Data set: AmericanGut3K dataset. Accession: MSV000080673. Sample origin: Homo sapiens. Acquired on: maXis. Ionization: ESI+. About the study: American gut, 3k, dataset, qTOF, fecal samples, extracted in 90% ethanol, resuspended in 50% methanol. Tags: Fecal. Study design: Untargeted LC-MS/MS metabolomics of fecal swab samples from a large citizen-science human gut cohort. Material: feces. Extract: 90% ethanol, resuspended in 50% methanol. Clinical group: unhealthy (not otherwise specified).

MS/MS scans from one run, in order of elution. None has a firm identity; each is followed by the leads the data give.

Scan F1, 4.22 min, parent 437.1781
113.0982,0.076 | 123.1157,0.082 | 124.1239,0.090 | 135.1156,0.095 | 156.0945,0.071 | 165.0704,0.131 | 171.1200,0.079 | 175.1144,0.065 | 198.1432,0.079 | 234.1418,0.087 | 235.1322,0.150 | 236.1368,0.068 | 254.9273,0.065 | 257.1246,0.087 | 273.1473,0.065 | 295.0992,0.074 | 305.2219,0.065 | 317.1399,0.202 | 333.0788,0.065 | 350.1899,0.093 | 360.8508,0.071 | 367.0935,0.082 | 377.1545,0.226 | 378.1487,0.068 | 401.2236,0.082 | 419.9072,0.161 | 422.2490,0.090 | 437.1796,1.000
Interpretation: Ion formula probably C20H30NaO9+. This scan alone may not settle the call.

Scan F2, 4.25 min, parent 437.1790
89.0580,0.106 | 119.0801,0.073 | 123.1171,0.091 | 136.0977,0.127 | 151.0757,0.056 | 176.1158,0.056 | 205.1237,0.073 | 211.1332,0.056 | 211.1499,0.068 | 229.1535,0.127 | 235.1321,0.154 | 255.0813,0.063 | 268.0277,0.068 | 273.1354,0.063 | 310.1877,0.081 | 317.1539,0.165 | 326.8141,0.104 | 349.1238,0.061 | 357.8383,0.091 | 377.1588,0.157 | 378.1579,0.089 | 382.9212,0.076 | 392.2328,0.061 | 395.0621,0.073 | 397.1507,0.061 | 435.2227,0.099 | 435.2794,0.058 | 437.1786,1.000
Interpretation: The ion is C20H30NaO9+. This scan alone may not settle the call.

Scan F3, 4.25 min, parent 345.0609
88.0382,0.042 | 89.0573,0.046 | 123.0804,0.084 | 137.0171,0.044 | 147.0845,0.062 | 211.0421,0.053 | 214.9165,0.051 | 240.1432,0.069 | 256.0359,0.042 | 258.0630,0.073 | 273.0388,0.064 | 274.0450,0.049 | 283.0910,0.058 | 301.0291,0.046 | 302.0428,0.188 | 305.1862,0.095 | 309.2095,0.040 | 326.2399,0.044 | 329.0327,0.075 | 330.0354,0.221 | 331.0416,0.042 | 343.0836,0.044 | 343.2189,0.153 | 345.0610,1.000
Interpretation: Ion formula probably C17H13O8+.

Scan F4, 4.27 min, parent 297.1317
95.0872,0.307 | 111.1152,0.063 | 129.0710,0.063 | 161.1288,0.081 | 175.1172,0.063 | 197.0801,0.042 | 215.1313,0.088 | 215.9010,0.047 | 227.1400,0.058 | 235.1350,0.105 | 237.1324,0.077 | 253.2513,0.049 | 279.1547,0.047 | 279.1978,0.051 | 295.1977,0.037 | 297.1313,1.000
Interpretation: Ion formula probably C13H22NaO6+. This scan alone may not settle the call.

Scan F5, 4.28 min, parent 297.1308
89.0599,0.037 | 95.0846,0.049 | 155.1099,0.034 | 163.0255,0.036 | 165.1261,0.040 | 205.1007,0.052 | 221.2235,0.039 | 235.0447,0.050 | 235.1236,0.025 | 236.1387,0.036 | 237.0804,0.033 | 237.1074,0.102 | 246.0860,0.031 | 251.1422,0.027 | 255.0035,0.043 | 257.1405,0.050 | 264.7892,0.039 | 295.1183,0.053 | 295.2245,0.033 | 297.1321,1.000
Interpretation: Ion formula probably C13H22NaO6+.

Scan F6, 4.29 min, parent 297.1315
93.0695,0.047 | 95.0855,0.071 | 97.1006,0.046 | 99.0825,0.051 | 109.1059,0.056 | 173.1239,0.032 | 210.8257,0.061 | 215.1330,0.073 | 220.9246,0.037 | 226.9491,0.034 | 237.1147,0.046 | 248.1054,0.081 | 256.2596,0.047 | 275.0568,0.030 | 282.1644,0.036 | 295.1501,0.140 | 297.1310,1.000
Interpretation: The ion is C13H22NaO6+. This scan alone may not settle the call.

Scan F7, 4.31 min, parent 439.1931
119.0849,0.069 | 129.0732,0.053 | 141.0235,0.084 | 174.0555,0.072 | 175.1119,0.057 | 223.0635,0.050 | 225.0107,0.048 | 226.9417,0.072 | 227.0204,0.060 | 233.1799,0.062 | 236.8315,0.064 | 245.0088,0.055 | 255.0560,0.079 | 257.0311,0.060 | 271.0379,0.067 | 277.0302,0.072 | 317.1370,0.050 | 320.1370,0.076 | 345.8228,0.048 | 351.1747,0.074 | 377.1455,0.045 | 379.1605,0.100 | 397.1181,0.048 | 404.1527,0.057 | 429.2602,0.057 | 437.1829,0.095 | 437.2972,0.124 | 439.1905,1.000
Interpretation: Ion formula probably C20H32NaO9+. This scan alone may not settle the call.

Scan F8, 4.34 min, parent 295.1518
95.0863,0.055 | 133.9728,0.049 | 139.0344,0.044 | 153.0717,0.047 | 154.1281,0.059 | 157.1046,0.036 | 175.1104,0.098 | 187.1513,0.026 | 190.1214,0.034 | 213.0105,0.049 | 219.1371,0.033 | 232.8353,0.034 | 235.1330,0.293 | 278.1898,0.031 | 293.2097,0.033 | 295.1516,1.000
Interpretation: Ion formula probably C14H24NaO5+. This scan alone may not settle the call.
Fragment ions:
- 95.0863 C7H11+
- 175.1104 C12H15O+
- 219.1371 C14H19O2+ (loss of H5NaO3)
- 235.1330 C14H19O3+ (loss of H5NaO2)
- 295.1516 C14H24NaO5+ precursor

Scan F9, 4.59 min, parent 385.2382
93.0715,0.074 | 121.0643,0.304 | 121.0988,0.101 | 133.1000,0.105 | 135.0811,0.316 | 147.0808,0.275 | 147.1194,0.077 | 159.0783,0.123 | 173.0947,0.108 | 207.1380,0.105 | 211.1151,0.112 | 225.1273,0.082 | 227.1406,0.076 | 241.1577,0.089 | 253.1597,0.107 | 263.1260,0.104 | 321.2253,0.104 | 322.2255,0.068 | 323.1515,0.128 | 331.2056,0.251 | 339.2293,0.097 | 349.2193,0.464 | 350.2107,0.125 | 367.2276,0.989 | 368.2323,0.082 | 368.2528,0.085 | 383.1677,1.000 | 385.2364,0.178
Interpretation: Ion C24H33O4+, likely [M+H]+ of C24H32O4; structure open.
Fragment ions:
- 121.0643 C8H9O+
- 133.1000 C10H13+
- 135.0811 C9H11O+
- 147.0808 C10H11O+
- 173.0947 C12H13O+
- 207.1380 C13H19O2+
- 225.1273 C16H17O+
- 241.1577 C17H21O+
- 253.1597 C18H21O+
- 263.1260 C15H19O4+
- 331.2056 C24H27O+ (loss of 3 H2O)
- 339.2293 C23H31O2+ (loss of CH2O2)
- 367.2276 C24H31O3+ (loss of H2O)
- 385.2364 C24H33O4+ precursor
Ranked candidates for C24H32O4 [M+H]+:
- CC(CCC(=O)O)C1CCC2C3CCC4=CC(=O)C=CC4(C)C3CC(=O)C12C: 0.39
- not listed: 0.61

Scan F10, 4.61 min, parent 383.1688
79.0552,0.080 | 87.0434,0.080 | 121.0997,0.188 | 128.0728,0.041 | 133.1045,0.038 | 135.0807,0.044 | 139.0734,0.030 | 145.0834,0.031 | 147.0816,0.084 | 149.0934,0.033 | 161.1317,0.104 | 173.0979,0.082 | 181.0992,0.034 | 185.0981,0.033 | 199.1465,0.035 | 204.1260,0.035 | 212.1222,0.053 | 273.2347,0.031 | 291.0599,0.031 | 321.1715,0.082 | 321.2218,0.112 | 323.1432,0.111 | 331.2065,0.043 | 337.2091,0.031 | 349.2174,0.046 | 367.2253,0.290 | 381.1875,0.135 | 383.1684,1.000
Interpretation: Ion formula probably C17H28NaO8+. This scan alone may not settle the call.

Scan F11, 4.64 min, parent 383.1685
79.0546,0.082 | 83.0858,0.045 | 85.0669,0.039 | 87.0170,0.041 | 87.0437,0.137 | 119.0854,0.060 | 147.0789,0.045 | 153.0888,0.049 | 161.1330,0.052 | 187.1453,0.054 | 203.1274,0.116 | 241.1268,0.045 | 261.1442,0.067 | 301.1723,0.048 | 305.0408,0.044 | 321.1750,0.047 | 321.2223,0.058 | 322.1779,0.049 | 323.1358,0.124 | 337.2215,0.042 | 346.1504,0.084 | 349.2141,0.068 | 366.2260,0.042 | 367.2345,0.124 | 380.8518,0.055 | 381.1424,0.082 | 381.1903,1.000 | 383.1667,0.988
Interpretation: Ion formula probably C17H28NaO8+. This scan alone may not settle the call.

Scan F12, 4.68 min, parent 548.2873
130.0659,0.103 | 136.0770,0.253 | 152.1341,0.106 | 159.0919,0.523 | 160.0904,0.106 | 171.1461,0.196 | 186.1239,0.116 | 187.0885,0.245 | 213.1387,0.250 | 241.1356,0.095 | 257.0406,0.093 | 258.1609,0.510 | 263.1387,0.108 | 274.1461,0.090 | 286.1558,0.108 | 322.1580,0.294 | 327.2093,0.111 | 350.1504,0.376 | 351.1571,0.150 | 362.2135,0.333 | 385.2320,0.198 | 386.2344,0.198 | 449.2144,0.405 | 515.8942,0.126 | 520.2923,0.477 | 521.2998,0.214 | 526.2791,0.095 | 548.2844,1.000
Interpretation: Ion formula probably C30H38N5O5+.
Fragment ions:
- 159.0919 C10H11N2+
- 186.1239 C8H16N3O2+
- 213.1387 C14H17N2+
- 263.1387 C14H19N2O3+
- 274.1461 C19H18N2+•
- 322.1580 C24H20N+
- 327.2093 C25H27+
- 350.1504 C20H20N3O3+
- 351.1571 C22H23O4+
- 385.2320 C17H31N5O5+•
- 386.2344 C24H28N5+
- 520.2923 C29H38N5O4+ (loss of CO)
- 548.2844 C30H38N5O5+ precursor

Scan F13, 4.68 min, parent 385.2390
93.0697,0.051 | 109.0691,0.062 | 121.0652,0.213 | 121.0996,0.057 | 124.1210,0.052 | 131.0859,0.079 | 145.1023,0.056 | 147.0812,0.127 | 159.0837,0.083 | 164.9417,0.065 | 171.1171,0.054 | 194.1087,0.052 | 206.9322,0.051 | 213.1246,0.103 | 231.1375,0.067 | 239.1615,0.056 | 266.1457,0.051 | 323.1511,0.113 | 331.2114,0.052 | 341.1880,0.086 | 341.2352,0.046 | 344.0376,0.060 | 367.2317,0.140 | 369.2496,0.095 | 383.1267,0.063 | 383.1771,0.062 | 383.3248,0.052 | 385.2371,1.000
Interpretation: The ion is C24H33O4+. This scan alone may not settle the call.

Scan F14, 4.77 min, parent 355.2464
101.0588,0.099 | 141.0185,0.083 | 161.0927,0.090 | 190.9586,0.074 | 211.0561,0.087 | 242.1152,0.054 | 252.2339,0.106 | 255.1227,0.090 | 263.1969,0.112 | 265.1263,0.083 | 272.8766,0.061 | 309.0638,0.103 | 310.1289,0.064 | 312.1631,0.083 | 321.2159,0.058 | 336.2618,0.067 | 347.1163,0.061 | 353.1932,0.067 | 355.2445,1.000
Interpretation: Ion formula probably C18H36NaO5+. Another ion of the same compound would help confirm this.

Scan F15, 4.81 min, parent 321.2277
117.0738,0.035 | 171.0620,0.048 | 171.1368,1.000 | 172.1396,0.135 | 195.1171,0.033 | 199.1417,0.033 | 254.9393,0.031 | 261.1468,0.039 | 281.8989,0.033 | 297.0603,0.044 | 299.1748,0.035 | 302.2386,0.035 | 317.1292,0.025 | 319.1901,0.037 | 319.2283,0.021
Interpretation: Likely 2-[2-[2-(2-hydroxyethoxy)ethoxy]ethoxy]ethyl octanoate, CCCCCCCC(=O)OCCOCCOCCOCCO (C16H32O6, [M+H]+). Class: Fatty Acyls. This scan alone may not settle the call.
Fragment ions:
- 171.1368 C10H19O2+ from *CCOC(=O)CCCCCCC
Ranked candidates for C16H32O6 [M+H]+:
- 2-[2-[2-(2-hydroxyethoxy)ethoxy]ethoxy]ethyl octanoate, CCCCCCCC(=O)OCCOCCOCCOCCO: 0.74
- not listed: 0.26

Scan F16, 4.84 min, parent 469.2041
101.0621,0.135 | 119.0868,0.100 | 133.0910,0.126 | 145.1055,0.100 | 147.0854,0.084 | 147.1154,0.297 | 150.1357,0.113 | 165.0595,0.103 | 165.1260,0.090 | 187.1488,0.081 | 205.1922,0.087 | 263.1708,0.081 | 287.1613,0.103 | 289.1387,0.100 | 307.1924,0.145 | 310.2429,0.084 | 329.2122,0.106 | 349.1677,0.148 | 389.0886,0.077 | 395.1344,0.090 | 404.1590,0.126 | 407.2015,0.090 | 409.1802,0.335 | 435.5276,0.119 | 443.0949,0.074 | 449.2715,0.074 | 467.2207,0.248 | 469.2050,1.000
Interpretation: Ion formula probably C21H34NaO10+. This scan alone may not settle the call.

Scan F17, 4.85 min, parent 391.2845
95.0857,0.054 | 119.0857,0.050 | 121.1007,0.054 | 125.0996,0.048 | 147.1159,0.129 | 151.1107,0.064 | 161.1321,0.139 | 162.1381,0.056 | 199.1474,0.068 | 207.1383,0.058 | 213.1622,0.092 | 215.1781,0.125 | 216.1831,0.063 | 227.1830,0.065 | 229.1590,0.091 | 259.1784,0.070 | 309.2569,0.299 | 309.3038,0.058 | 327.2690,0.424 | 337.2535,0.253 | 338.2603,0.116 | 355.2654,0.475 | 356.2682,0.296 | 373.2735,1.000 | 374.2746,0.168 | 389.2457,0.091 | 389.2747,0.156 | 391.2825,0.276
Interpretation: [M+H]+ of C24H38O4; a weak lead is 12-Ketolithocholic acid, CC(CCC(=O)O)C1CCC2C3CCC4CC(O)CCC4(C)C3CC(=O)C12C or something close to it. Class: Steroids and steroid derivatives.
Fragment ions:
- 95.0857 C7H11+
- 119.0857 C9H11+
- 121.1007 C9H13+
- 147.1159 C11H15+
- 151.1107 C10H15O+
- 161.1321 C12H17+
- 199.1474 C15H19+
- 207.1383 C13H19O2+
- 213.1622 C16H21+
- 215.1781 C16H23+
- 229.1590 C16H21O+
- 309.2569 C23H33+ (loss of CH6O4)
- 327.2690 C23H35O+ (loss of CH2O2 + H2O)
- 337.2535 C24H33O+ (loss of 3 H2O)
- 338.2603 C24H34O+•
- 356.2682 C24H36O2+•
- 373.2735 C24H37O3+ (loss of H2O)
- 391.2825 C24H39O4+ precursor
Ranked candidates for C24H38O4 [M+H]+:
- 12-Ketolithocholic acid, CC(CCC(=O)O)C1CCC2C3CCC4CC(O)CCC4(C)C3CC(=O)C12C: 0.12
- 3beta-Hydroxy-11-oxo-5beta-cholan-24-oic Acid, CC(CCC(=O)O)C1CCC2C3CCC4CC(O)CCC4(C)C3C(=O)CC12C: 0.08
- CC(CCC(=O)O)C1CCC2C3CCC4CCCCC4(C)C3C(=O)C(O)C12C: 0.04
- 3a,7k-chenodeoxy-cholic-acid, CC(CCC(=O)O)C1CCC2C3C(=O)CC4CC(O)CCC4(C)C3CCC12C: 0.04
- not listed: 0.72

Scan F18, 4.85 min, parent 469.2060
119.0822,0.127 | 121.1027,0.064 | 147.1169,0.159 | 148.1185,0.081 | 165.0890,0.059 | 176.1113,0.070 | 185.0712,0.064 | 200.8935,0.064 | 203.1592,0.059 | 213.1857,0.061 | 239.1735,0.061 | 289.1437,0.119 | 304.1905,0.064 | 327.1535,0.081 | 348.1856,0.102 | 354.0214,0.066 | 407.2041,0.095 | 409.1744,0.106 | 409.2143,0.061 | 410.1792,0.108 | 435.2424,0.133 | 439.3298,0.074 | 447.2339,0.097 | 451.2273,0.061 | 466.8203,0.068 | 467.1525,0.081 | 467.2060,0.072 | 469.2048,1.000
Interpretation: Ion formula probably C21H34NaO10+. This scan alone may not settle the call.

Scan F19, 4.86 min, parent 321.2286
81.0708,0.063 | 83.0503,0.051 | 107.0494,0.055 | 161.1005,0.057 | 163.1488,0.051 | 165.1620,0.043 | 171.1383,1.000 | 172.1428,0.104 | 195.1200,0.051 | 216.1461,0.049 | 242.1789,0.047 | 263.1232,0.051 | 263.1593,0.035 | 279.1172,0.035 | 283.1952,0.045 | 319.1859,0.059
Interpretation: Likely 2-[2-[2-(2-hydroxyethoxy)ethoxy]ethoxy]ethyl octanoate, CCCCCCCC(=O)OCCOCCOCCOCCO (C16H32O6, [M+H]+). Class: Fatty Acyls. This scan alone may not settle the call.
Fragment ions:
- 107.0494 C7H7O+
- 163.1488 C12H19+
- 171.1383 C10H19O2+ from *CCOC(=O)CCCCCCC
Ranked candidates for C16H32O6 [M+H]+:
- 2-[2-[2-(2-hydroxyethoxy)ethoxy]ethoxy]ethyl octanoate, CCCCCCCC(=O)OCCOCCOCCOCCO: 0.74
- not listed: 0.26
